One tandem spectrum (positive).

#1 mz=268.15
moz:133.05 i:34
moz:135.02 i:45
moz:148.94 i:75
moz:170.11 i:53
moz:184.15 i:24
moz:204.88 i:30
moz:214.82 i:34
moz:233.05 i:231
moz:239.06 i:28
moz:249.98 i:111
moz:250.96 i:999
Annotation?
Best ion formula, uncertain: C14H22NO4+. This spectrum alone may not be enough to confirm it. Retention time: 17.0 min.
